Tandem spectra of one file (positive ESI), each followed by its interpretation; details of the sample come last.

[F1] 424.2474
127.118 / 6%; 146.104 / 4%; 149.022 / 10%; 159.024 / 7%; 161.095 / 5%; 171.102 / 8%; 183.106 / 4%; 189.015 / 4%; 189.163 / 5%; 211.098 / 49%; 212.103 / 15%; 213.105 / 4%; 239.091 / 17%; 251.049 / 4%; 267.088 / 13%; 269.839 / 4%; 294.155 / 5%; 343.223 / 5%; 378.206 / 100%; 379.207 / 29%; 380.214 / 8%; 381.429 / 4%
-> Losses from the precursor: C2H6O to 378.206. By mass alone: 171.102 C9H15O3+. Elutes at 8.5 min.

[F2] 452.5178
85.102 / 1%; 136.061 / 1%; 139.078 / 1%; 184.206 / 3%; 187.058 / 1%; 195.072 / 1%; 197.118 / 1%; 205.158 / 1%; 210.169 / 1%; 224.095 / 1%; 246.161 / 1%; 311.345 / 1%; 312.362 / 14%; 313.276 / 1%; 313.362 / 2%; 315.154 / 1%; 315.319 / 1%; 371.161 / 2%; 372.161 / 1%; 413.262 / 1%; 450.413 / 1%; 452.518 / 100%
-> Ion C31H66N+, likely [M]+ of C31H66N; structure open. Likely class: Organonitrogen compounds. Estimated probability 0.76. Elutes at 9.2 min.
Peak formulas, by exact mass: 452.518 C31H66N+ (precursor) | 312.362 C21H46N+ | 184.206 C12H26N+ | 85.102 C6H13+
Ranked candidates for C31H66N [M]+: tris-decyl(methyl)azanium, CCCCCCCCCC[N+](C)(CCCCCCCCCC)CCCCCCCCCC: 0.44 | decyl(triheptyl)azanium, CCCCCCCCCC[N+](CCCCCCC)(CCCCCCC)CCCCCCC: 0.06 | methyl-tris(8-methylnonyl)azanium, CC(C)CCCCCCC[N+](C)(CCCCCCCC(C)C)CCCCCCCC(C)C: 0.03 | something else: 0.47

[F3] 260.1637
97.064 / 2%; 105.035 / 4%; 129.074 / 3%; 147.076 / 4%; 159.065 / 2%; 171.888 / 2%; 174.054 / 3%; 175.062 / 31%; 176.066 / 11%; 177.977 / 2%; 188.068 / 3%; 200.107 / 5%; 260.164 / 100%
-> [M+H]+ of C16H21NO2, probably 2-heptyl-3-hydroxy-4(1H)-Quinolone, CCCCCCCc1nc2ccccc2c(O)c1O. This scan alone may not settle the call. Estimated probability 0.76. Elutes at 9.3 min.
Peak formulas, by exact mass: 260.164 C16H22NO2+ (precursor) | 200.107 C13H14NO+ (loss of C3H8O) | 175.062 C10H9NO2+• | 174.054 C10H8NO2+ (piece *Cc1nc2ccccc2c(O)c1O) | 97.064 C6H9O+
Ranked candidates for C16H21NO2 [M+H]+: 2-heptyl-3-hydroxy-4(1H)-Quinolone, CCCCCCCc1nc2ccccc2c(O)c1O: 0.76 | something else: 0.24

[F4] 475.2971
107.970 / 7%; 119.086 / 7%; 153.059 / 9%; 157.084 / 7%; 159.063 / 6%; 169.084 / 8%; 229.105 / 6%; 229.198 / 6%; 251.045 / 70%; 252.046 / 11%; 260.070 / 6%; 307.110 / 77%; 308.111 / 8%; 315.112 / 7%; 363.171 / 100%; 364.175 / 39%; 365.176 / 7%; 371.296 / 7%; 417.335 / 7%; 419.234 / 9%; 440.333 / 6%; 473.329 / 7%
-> Ion C28H44O4P+, likely [M+H]+ of C28H43O4P; structure open. Likely class: Organic phosphoric acids and derivatives. Estimated probability 0.86. Elutes at 9.5 min.
Peak formulas, by exact mass: 419.234 C24H36O4P+ (loss of C4H8) | 363.171 C20H28O4P+ | 307.110 C16H20O4P+ | 251.045 C12H12O4P+ | 119.086 C9H11+
Ranked candidates for C28H43O4P [M+H]+: bis(2,4-ditert-butylphenyl) hydrogen phosphate, CC(C)(C)c1ccc(OP(=O)(O)Oc2ccc(C(C)(C)C)cc2C(C)(C)C)c(C(C)(C)C)c1: 0.30 | bis(2,6-ditert-butylphenyl) hydrogen phosphate, CC(C)(C)c1cccc(C(C)(C)C)c1OP(=O)(O)Oc1c(C(C)(C)C)cccc1C(C)(C)C: 0.07 | CC(C)(C)CC(C)(C)c1ccc(OP(=O)(O)Oc2ccc(C(C)(C)CC(C)(C)C)cc2)cc1: 0.04 | bis(3,5-ditert-butylphenyl) hydrogen phosphate, CC(C)(C)c1cc(OP(=O)(O)Oc2cc(C(C)(C)C)cc(C(C)(C)C)c2)cc(C(C)(C)C)c1: 0.03 | something else: 0.56

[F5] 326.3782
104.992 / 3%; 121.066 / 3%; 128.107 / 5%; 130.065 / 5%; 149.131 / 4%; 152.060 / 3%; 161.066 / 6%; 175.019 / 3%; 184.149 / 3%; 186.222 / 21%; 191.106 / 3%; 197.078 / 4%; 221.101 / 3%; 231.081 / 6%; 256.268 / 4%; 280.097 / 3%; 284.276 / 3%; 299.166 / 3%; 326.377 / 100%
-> [M]+ of C22H48N; a weak lead is Didecyl-dimethylammonium, CCCCCCCCCC[N+](C)(C)CCCCCCCCCC or something close to it. Elutes at 9.6 min.

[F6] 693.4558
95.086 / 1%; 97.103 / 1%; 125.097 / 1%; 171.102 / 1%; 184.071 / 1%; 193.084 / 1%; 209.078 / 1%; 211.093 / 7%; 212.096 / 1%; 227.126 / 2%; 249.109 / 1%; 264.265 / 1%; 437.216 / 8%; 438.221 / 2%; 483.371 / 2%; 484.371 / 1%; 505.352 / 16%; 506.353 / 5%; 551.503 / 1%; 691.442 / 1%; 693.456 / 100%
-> Tentative composition C37H66NaO10+. Elutes at 9.7 min.
Peak formulas, by exact mass: 693.456 C37H66NaO10+ (precursor) | 249.109 C12H18NaO4+ | 227.126 C12H19O4+ | 211.093 C9H16NaO4+ | 193.084 C9H14NaO3+ | 171.102 C9H15O3+

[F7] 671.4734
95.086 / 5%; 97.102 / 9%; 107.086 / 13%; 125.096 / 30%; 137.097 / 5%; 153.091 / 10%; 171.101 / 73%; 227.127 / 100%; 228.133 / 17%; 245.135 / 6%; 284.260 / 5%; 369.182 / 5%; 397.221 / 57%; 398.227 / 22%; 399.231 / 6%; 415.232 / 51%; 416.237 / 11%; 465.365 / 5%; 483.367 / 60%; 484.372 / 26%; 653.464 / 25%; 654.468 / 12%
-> Tentative composition C37H67O10+. Elutes at 9.7 min.
Peak formulas, by exact mass: 653.464 C37H65O9+ (loss of H2O) | 483.367 C28H51O6+ | 415.232 C21H35O8+ | 397.221 C21H33O7+ | 227.127 C12H19O4+ | 171.101 C9H15O3+ | 153.091 C9H13O2+ | 125.096 C8H13O+ | 107.086 C8H11+ | 97.102 C7H13+ | 95.086 C7H11+

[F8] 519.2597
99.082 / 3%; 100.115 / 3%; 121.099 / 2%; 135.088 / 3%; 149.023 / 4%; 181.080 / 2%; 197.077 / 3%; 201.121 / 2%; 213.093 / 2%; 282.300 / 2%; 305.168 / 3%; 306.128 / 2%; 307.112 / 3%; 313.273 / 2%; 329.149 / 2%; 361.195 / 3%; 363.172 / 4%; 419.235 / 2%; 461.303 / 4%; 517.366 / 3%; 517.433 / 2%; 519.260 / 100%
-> Tentative composition C24H40N4NaO5S+. This ion alone may not settle the call. Estimated probability 0.50. Elutes at 9.8 min.
Peak formulas, by exact mass: 519.260 C24H40N4NaO5S+ (precursor) | 313.273 C19H37O3+ | 307.112 C15H19N2O3S+ | 305.168 C17H25N2OS+ | 213.093 C11H17O2S+ | 201.121 C7H18N2NaO3+ | 181.080 C9H13N2S+ | 149.023 C8H5O3+

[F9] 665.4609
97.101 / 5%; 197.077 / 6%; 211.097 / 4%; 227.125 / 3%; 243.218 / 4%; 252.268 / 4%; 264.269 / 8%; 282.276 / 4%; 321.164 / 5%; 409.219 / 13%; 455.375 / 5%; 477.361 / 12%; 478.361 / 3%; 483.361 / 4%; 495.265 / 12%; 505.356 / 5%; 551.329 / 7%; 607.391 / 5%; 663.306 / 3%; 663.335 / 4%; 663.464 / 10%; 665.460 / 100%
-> Tentative composition C36H66NaO9+. The call may need more than this one scan. Elutes at 9.8 min.

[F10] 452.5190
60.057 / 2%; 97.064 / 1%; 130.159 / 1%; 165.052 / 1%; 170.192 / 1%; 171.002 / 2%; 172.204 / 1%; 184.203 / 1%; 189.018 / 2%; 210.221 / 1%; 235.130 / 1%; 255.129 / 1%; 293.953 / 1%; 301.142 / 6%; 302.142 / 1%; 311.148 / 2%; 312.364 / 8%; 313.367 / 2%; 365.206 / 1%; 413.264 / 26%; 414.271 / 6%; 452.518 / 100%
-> Tentative composition C31H66N+. Elutes at 9.8 min.

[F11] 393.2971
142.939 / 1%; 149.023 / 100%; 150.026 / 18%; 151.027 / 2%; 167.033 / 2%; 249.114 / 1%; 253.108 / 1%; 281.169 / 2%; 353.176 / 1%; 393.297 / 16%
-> Ion formula C22H42NaO4+; adduct and structure open. This scan alone may not settle the call. Elutes at 9.8 min.

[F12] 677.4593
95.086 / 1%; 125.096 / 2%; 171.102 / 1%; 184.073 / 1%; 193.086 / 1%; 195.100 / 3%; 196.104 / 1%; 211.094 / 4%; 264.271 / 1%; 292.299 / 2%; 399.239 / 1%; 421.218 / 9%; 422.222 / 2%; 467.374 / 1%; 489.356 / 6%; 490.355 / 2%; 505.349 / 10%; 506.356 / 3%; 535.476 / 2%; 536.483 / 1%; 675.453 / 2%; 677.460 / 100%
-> Tentative composition C37H66NaO9+. Elutes at 10.1 min.
Peak formulas, by exact mass: 677.460 C37H66NaO9+ (precursor) | 467.374 C28H51O5+ | 421.218 C21H34NaO7+ | 399.239 C21H35O7+ | 211.094 C9H16NaO4+ | 195.100 C9H16NaO3+ | 193.086 C11H13O3+ | 171.102 C9H15O3+ | 125.096 C8H13O+

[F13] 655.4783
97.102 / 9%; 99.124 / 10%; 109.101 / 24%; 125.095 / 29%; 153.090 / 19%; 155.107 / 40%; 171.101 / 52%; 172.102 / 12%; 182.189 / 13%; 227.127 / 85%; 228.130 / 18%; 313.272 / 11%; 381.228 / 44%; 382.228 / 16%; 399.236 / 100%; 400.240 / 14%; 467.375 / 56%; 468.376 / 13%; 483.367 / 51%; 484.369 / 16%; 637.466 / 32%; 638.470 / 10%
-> Tentative composition C37H67O9+. Elutes at 10.1 min.
Peak formulas, by exact mass: 637.466 C37H65O8+ (loss of H2O) | 483.367 C28H51O6+ | 467.375 C28H51O5+ | 399.236 C21H35O7+ | 381.228 C21H33O6+ | 313.272 C19H37O3+ | 227.127 C12H19O4+ | 171.101 C9H15O3+ | 155.107 C9H15O2+ | 153.090 C9H13O2+ | 125.095 C8H13O+ | 109.101 C8H13+

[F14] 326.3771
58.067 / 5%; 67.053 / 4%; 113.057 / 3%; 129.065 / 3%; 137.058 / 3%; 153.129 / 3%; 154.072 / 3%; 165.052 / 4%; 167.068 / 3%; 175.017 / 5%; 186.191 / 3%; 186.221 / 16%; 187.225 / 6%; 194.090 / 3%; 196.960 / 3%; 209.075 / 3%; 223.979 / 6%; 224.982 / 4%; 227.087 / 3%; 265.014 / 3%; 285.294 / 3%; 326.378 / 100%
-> [M]+ of C22H48N; a weak lead is Didecyl-dimethylammonium, CCCCCCCCCC[N+](C)(C)CCCCCCCCCC or something close to it. Elutes at 10.3 min.

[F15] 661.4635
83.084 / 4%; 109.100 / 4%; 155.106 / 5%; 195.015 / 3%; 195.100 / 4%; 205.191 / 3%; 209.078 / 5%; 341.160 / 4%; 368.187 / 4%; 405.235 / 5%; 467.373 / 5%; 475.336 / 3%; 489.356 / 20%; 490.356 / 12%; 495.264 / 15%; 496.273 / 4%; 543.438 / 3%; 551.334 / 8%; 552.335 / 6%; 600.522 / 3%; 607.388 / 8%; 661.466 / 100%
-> Tentative composition C37H66NaO8+. This scan alone may not settle the call. Elutes at 10.5 min.

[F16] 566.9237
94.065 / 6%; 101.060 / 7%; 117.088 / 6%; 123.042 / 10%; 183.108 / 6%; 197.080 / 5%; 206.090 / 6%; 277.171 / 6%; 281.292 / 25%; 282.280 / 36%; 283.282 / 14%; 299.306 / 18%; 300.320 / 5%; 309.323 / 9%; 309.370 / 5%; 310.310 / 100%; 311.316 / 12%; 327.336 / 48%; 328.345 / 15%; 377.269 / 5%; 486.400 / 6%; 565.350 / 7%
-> By mass alone: 101.060 C5H9O2+, 94.065 C6H8N+. Elutes at 10.5 min.

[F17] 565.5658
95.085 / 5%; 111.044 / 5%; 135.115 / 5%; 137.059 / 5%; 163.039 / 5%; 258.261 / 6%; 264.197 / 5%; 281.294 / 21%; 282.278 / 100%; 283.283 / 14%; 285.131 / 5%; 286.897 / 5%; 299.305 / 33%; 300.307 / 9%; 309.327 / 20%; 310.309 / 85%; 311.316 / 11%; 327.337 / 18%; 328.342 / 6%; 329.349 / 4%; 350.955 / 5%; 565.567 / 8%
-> Likely N-[2-(hexadecanoylamino)ethyl]octadecanamide, CCCCCCCCCCCCCCCCCC(=O)NCCNC(=O)CCCCCCCCCCCCCCC or a close isomer (C36H72N2O2, [M+H]+). Estimated probability 0.72. Elutes at 10.6 min.
Peak formulas, by exact mass: 565.567 C36H73N2O2+ (precursor) | 327.337 C20H43N2O+ | 310.309 C20H40NO+ | 309.327 C20H41N2+ | 299.305 C18H39N2O+ | 282.278 C18H36NO+ | 281.294 C18H37N2+ | 137.059 C8H9O2+ | 111.044 C6H7O2+ | 95.085 C7H11+
Ranked candidates for C36H72N2O2 [M+H]+: N-[2-(hexadecanoylamino)ethyl]octadecanamide, CCCCCCCCCCCCCCCCCC(=O)NCCNC(=O)CCCCCCCCCCCCCCC: 0.72 | something else: 0.28

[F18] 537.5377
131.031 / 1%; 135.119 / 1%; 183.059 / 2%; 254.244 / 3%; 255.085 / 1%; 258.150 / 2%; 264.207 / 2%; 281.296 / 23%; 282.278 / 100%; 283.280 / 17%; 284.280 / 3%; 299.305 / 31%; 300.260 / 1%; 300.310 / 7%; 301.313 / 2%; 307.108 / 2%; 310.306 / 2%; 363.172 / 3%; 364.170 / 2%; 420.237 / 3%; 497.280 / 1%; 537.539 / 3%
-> [M+H]+ of C34H68N2O2; a weak lead is N-[2-(hexadecanoylamino)ethyl]hexadecanamide, CCCCCCCCCCCCCCCC(=O)NCCNC(=O)CCCCCCCCCCCCCCC or something close to it. Likely class: Fatty Acyls. Estimated probability 0.67. Elutes at 10.7 min.
Peak formulas, by exact mass: 537.539 C34H69N2O2+ (precursor) | 299.305 C18H39N2O+ | 282.278 C18H36NO+ | 281.296 C18H37N2+
Ranked candidates for C34H68N2O2 [M+H]+: N-[2-(hexadecanoylamino)ethyl]hexadecanamide, CCCCCCCCCCCCCCCC(=O)NCCNC(=O)CCCCCCCCCCCCCCC: 0.67 | something else: 0.33

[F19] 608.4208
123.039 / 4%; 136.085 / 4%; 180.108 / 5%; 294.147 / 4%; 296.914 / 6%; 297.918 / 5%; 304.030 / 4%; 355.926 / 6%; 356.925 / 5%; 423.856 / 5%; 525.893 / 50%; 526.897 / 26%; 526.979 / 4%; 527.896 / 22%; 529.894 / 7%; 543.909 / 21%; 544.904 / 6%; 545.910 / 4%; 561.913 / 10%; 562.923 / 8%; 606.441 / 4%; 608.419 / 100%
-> Tentative composition C36H60NNaO3P+. This ion alone may not settle the call. Some main peaks are unassigned, so the spectrum may be mixed. Elutes at 11.2 min.

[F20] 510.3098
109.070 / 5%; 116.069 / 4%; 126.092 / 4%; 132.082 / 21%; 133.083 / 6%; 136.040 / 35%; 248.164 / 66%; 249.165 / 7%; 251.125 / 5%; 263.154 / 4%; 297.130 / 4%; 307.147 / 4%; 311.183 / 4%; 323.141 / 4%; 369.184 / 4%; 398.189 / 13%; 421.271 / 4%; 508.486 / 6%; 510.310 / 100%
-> Ion C33H40N3O2+, likely [M+H]+ of C33H39N3O2; structure open. This scan alone may not settle the call. Estimated probability 0.78. Elutes at 11.4 min.
Peak formulas, by exact mass: 510.310 C33H40N3O2+ (precursor) | 369.184 C26H25O2+ | 307.147 C24H19+ | 263.154 C18H19N2+ | 248.164 C15H22NO2+ | 136.040 C7H6NO2+
Ranked candidates for C33H39N3O2 [M+H]+: Cyasorb, CCCCCCCCOc1ccc(-c2nc(-c3ccc(C)cc3C)nc(-c3ccc(C)cc3C)n2)c(O)c1: 0.30 | Cc1ccc(-c2nc(-c3ccc(C)cc3C)nc(-c3ccc(OCCCCCC(C)C)cc3O)n2)c(C)c1: 0.05 | CCCCCCCCOc1ccc(-c2nc(-c3ccc(C)c(C)c3)nc(-c3ccc(C)c(C)c3)n2)c(O)c1: 0.05 | something else: 0.60

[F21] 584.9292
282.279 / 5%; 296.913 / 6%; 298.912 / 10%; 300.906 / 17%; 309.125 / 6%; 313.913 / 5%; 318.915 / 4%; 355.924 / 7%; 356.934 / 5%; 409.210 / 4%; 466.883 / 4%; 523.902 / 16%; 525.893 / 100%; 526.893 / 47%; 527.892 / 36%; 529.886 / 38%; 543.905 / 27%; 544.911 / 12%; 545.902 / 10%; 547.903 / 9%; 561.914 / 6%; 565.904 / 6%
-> Likely inorganic or metal-containing ion. Estimated probability 0.80. Elutes at 12.6 min.

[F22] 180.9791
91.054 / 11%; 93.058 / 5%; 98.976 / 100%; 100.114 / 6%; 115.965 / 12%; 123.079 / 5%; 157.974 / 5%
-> Likely inorganic or metal-containing ion. Estimated probability 0.65. Elutes at 13.4 min.

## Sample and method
Acquired on: impact
Study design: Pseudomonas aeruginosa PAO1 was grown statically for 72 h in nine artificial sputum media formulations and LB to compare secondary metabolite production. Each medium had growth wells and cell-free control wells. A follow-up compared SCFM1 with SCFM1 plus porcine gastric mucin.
Sample: time: 72 h; setting: static 24-well plate, 37 C; medium: Cordwell artificial sputum medium; run type: medium control
Project: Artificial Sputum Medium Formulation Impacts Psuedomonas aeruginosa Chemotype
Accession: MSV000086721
